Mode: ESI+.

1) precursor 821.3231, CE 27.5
{110.097, 14} (C7H12N+);{120.081, 13} (C8H10N+);{122.097, 52} (C8H12N+);{138.091, 62} (C8H12NO+);{140.107, 74} (C8H14NO+);{172.112, 21} (C12H14N+);{174.091, 12} (C11H12NO+);{175.050, 26} (C9H7N2O2+);{200.107, 84} (C13H14NO+);{203.045, 11} (C10H7N2O3+);{214.122, 24} (C14H16NO+);{235.071, 17} (C11H11N2O4+);{240.102, 22} (C15H14NO2+);{360.134, 27} (C21H18N3O3+);{371.139, 25} (C23H19N2O3+);{388.123, 16};{397.118, 14} (C24H17N2O4+);{399.133, 21} (C21H21NO7+•);{416.161, 42} (C24H22N3O4+);{420.155, 15} (C20H24N2O8+•);{440.181, 15} (C20H28N2O9+•);{442.140, 12} (C25H20N3O5+);{448.187, 78} (C25H26N3O5+);{450.202, 21} (C25H28N3O5+);{457.140, 12} (C26H21N2O6+);{474.166, 35} (C26H24N3O6+);{492.176, 100} (C26H26N3O7+);{494.192, 28} (C26H28N3O7+);{569.277, 17};{583.255, 11};{587.286, 19};{613.264, 22};{615.282, 15};{627.244, 11};{631.276, 87};{659.271, 71}
Interpretation: Ion formula probably C41H49N4O14+.

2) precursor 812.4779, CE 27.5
{61.029, 17} (C2H5O2+);{67.055, 14} (C5H7+);{69.071, 15} (C5H9+);{81.070, 34} (C6H9+);{85.029, 34} (C4H5O2+);{91.039, 20} (C3H7O3+);{93.070, 23} (C7H9+);{95.086, 62} (C7H11+);{97.029, 17} (C5H5O2+);{105.070, 13} (C8H9+);{107.086, 38} (C8H11+);{109.101, 37} (C8H13+);{119.086, 23} (C9H11+);{121.101, 32} (C9H13+);{123.117, 21} (C9H15+);{127.039, 15} (C6H7O3+);{133.101, 22} (C10H13+);{135.117, 28} (C10H15+);{137.132, 13} (C10H17+);{141.018, 43} (C6H5O4+);{145.049, 22} (C6H9O4+);{147.117, 15} (C11H15+);{149.133, 31} (C11H17+);{159.029, 13} (C6H7O5+);{161.133, 13} (C12H17+);{163.060, 40} (C6H11O5+);{189.164, 36} (C14H21+);{191.179, 60} (C14H23+);{201.164, 44} (C15H21+);{203.179, 48} (C15H23+);{205.195, 41} (C15H25+);{215.179, 18} (C16H23+);{217.195, 11} (C16H25+);{247.169, 28} (C16H23O2+);{393.351, 16} (C29H45+);{439.357, 100} (C30H47O2+)
Interpretation: [M+NH4]+ of C42H66O14; a weak lead is Zingibroside R1, CC1(C)CCC2(C(=O)O)CCC3(C)C(=CCC4C5(C)CCC(OC6OC(C(=O)O)C(O)C(O)C6OC6OC(CO)C(O)C(O)C6O)C(C)(C)C5CCC43C)C2C1 or something close to it. Class: Prenol lipids.

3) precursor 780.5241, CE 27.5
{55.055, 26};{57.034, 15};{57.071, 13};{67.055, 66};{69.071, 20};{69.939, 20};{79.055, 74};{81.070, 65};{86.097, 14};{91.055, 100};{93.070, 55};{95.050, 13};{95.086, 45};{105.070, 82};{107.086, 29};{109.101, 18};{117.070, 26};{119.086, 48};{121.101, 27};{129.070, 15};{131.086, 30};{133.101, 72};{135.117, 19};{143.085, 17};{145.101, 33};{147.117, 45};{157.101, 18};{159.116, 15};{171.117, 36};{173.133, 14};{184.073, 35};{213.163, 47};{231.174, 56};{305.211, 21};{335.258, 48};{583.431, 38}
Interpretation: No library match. No confident formula. Low-mass fragments fit 173.133 C13H17+, 171.117 C13H15+, 157.101 C12H13+, 147.117 C11H15+, 135.117 C10H15+, 133.101 C10H13+, 131.086 C10H11+, 129.070 C10H9+, 121.101 C9H13+, 119.086 C9H11+, 117.070 C9H9+, 109.101 C8H13+, 107.086 C8H11+, 105.070 C8H9+, 95.086 C7H11+, 95.050 C6H7O+, 93.070 C7H9+, 91.055 C7H7+, 86.097 C5H12N+, 81.070 C6H9+, 79.055 C6H7+. Possible markers: 91.055 (benzyl or tropylium).

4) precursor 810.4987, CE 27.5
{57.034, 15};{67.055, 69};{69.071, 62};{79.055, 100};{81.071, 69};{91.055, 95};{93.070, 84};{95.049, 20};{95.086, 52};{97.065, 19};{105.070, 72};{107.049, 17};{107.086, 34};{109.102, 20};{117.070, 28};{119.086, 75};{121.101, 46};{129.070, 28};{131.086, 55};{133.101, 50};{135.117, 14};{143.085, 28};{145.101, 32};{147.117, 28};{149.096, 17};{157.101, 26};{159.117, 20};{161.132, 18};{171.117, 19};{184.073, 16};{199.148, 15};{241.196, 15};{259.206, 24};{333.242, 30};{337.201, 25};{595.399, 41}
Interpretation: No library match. No confident formula. Low-mass fragments fit 171.117 C13H15+, 159.117 C12H15+, 157.101 C12H13+, 147.117 C11H15+, 145.101 C11H13+, 143.085 C11H11+, 135.117 C10H15+, 133.101 C10H13+, 131.086 C10H11+, 129.070 C10H9+, 121.101 C9H13+, 119.086 C9H11+, 117.070 C9H9+, 109.102 C8H13+, 107.086 C8H11+, 107.049 C7H7O+, 105.070 C8H9+, 97.065 C6H9O+, 95.086 C7H11+, 95.049 C6H7O+, 93.070 C7H9+, 91.055 C7H7+. Possible markers: 91.055 (benzyl or tropylium).

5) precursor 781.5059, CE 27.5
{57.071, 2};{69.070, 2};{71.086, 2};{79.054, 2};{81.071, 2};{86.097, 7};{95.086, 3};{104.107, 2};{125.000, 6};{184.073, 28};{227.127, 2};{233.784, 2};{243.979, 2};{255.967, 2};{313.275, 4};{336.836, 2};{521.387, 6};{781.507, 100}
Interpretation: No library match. No confident formula. Low-mass fragments fit 104.107 C5H14NO+, 86.097 C5H12N+, 79.054 C6H7+, 69.070 C5H9+.

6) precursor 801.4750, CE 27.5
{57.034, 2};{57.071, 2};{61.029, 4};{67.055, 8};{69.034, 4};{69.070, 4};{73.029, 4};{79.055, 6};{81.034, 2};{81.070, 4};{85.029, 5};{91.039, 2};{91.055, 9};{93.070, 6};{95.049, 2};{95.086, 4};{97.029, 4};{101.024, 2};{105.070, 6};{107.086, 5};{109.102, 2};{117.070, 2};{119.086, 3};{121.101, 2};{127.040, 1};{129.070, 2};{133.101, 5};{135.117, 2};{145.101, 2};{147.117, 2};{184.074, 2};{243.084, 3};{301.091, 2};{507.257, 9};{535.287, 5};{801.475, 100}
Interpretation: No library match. No confident formula. Low-mass fragments fit 147.117 C11H15+, 145.101 C11H13+, 135.117 C10H15+, 129.070 C10H9+, 121.101 C9H13+, 119.086 C9H11+, 117.070 C9H9+, 109.102 C8H13+, 107.086 C8H11+, 105.070 C8H9+, 97.029 C5H5O2+, 95.086 C7H11+, 95.049 C6H7O+, 93.070 C7H9+, 91.055 C7H7+, 91.039 C3H7O3+, 81.070 C6H9+, 69.070 C5H9+. Possible markers: 91.055 (benzyl or tropylium).

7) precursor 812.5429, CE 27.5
{60.082, 7} (C3H10N+);{71.074, 4};{86.097, 31} (C5H12N+);{98.984, 4};{104.107, 3};{125.000, 21} (C2H6O4P+);{184.073, 100} (C5H15NO4P+);{794.533, 5} (C44H77NO9P+)
Interpretation: C44H79NO10P+; most likely C44H78NO10P as [M+H]+. No structure assigned. Class: Glycerophospholipids.

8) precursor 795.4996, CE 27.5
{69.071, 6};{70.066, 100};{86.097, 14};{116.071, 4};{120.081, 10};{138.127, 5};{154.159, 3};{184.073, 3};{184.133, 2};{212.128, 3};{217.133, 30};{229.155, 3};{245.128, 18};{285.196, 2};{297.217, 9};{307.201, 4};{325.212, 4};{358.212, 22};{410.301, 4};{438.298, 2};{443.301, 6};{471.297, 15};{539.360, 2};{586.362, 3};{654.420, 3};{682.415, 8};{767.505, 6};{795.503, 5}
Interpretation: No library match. No confident formula. Low-mass fragments fit 120.081 C8H10N+, 86.097 C5H12N+.

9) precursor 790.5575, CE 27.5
{60.082, 7} (C3H10N+);{71.074, 5};{86.097, 35} (C5H12N+);{98.984, 4} (H4O4P+);{104.107, 3};{125.000, 25} (C2H6O4P+);{184.073, 100} (C5H15NO4P+);{790.555, 2} (C42H81NO10P+ (precursor))
Interpretation: Tentatively the lipid PC 34:2;O2 (C42H80NO10P, [M+H]+).

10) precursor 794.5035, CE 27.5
{57.034, 9} (C3H5O+);{67.055, 53} (C5H7+);{69.034, 8} (C4H5O+);{69.071, 30} (C5H9+);{79.055, 55} (C6H7+);{81.034, 8} (C5H5O+);{81.070, 42} (C6H9+);{83.086, 11} (C6H11+);{91.055, 28} (C7H7+);{93.070, 50} (C7H9+);{95.050, 13} (C6H7O+);{95.086, 28} (C7H11+);{97.029, 10} (C5H5O2+);{97.102, 12} (C7H13+);{105.070, 19} (C8H9+);{107.050, 6} (C7H7O+);{107.086, 23} (C8H11+);{109.101, 14} (C8H13+);{117.070, 10} (C9H9+);{119.086, 16} (C9H11+);{121.101, 22} (C9H13+);{125.096, 8} (C8H13O+);{131.085, 13} (C10H11+);{133.101, 9} (C10H13+);{135.117, 13} (C10H15+);{145.101, 10} (C11H13+);{147.080, 6} (C10H11O+);{159.117, 7} (C12H15+);{215.180, 10} (C16H23+);{223.133, 18} (C13H19O3+);{233.190, 9} (C16H25O+);{273.184, 11} (C18H25O2+);{291.195, 100} (C18H27O3+);{307.227, 91} (C19H31O3+);{365.232, 46} (C21H33O5+);{597.414, 81} (C37H57O6+)
Interpretation: C43H72NO12+; most likely C43H68O12 as [M+NH4]+. No structure assigned.

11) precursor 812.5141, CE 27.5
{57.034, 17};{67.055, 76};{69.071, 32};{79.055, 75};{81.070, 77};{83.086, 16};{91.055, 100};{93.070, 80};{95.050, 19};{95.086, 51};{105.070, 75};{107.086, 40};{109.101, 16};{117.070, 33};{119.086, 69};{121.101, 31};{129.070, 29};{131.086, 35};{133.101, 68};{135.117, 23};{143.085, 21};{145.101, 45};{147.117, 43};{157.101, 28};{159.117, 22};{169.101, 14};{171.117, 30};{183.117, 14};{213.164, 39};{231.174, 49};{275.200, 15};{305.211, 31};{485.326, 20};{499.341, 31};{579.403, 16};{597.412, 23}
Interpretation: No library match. No confident formula. Low-mass fragments fit 171.117 C13H15+, 169.101 C13H13+, 159.117 C12H15+, 157.101 C12H13+, 147.117 C11H15+, 145.101 C11H13+, 143.085 C11H11+, 135.117 C10H15+, 133.101 C10H13+, 131.086 C10H11+, 129.070 C10H9+, 121.101 C9H13+, 119.086 C9H11+, 117.070 C9H9+, 109.101 C8H13+, 107.086 C8H11+, 105.070 C8H9+, 95.086 C7H11+, 95.050 C6H7O+, 93.070 C7H9+, 91.055 C7H7+, 81.070 C6H9+, 79.055 C6H7+. Possible markers: 91.055 (benzyl or tropylium).

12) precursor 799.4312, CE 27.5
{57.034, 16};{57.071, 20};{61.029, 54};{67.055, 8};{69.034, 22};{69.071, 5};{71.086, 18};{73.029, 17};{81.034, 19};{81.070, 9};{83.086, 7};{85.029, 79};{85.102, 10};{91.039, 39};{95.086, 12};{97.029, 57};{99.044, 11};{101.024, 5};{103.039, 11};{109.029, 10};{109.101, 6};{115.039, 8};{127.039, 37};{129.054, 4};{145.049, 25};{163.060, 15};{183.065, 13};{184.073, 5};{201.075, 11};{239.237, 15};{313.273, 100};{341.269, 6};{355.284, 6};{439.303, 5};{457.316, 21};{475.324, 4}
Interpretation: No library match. No confident formula. Low-mass fragments fit 163.060 C6H11O5+, 127.039 C6H7O3+, 115.039 C5H7O3+, 109.101 C8H13+, 109.029 C6H5O2+, 103.039 C4H7O3+, 99.044 C5H7O2+, 97.029 C5H5O2+, 95.086 C7H11+, 91.039 C3H7O3+, 85.102 C6H13+, 85.029 C4H5O2+, 83.086 C6H11+, 81.070 C6H9+, 81.034 C5H5O+. Possible markers: 163.060 (hexose oxonium).

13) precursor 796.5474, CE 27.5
{60.082, 6} (C3H10N+);{71.074, 3};{86.097, 28} (C5H12N+);{98.984, 3};{104.107, 3};{125.000, 19} (C2H6O4P+);{184.073, 100} (C5H15NO4P+);{796.547, 3} (C44H79NO9P+ (precursor))
Interpretation: C44H79NO9P+; most likely C44H78NO9P as [M+H]+. No structure assigned. Class: Glycerophospholipids.

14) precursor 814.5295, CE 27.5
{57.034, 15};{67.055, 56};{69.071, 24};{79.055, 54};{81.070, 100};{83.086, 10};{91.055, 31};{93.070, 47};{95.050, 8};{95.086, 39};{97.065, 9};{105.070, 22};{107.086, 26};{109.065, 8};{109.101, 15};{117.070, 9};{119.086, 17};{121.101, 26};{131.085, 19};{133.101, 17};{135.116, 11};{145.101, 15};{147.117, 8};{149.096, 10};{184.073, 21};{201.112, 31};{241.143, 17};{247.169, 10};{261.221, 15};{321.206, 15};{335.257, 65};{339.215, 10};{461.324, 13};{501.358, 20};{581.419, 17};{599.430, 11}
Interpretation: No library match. No confident formula. Low-mass fragments fit 149.096 C10H13O+, 147.117 C11H15+, 145.101 C11H13+, 133.101 C10H13+, 131.085 C10H11+, 121.101 C9H13+, 119.086 C9H11+, 117.070 C9H9+, 109.101 C8H13+, 109.065 C7H9O+, 107.086 C8H11+, 105.070 C8H9+, 97.065 C6H9O+, 95.086 C7H11+, 95.050 C6H7O+, 93.070 C7H9+, 91.055 C7H7+, 83.086 C6H11+, 81.070 C6H9+, 79.055 C6H7+. Possible markers: 91.055 (benzyl or tropylium).

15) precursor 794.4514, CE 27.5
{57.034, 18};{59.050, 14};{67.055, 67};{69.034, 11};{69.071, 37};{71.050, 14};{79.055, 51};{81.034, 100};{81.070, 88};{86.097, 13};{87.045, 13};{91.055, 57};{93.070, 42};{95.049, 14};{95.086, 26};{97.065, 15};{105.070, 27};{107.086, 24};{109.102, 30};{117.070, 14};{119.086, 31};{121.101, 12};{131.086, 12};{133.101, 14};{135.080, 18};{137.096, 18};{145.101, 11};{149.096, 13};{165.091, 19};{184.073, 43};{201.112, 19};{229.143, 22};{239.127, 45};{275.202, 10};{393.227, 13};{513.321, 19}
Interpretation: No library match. No confident formula. Low-mass fragments fit 165.091 C10H13O2+, 145.101 C11H13+, 135.080 C9H11O+, 133.101 C10H13+, 131.086 C10H11+, 121.101 C9H13+, 119.086 C9H11+, 117.070 C9H9+, 109.102 C8H13+, 107.086 C8H11+, 105.070 C8H9+, 97.065 C6H9O+, 95.086 C7H11+, 95.049 C6H7O+, 93.070 C7H9+, 91.055 C7H7+, 87.045 C4H7O2+, 86.097 C5H12N+, 81.070 C6H9+, 81.034 C5H5O+, 79.055 C6H7+. Possible markers: 91.055 (benzyl or tropylium).

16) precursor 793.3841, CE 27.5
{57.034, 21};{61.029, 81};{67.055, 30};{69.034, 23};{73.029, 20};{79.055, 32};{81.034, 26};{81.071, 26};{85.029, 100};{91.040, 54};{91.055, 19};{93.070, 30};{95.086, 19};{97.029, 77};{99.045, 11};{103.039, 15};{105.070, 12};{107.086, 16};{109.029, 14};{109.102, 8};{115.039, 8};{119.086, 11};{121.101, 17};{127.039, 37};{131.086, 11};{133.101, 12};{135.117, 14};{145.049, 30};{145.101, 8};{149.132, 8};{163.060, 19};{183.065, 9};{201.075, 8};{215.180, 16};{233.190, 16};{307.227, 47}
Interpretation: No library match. No confident formula. Low-mass fragments fit 145.049 C6H9O4+, 135.117 C10H15+, 133.101 C10H13+, 131.086 C10H11+, 127.039 C6H7O3+, 121.101 C9H13+, 119.086 C9H11+, 115.039 C5H7O3+, 109.102 C8H13+, 109.029 C6H5O2+, 107.086 C8H11+, 105.070 C8H9+, 103.039 C4H7O3+, 99.045 C5H7O2+, 97.029 C5H5O2+, 95.086 C7H11+, 93.070 C7H9+, 91.055 C7H7+, 91.040 C3H7O3+, 85.029 C4H5O2+, 81.034 C5H5O+, 79.055 C6H7+. Possible markers: 91.055 (benzyl or tropylium).

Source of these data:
Organism listed for the study: Oenanthe javanica
Acquired on: Q Exactive
Title: Reference metabolome of Oenanthe javanica, several tissues, redundant spectra removed
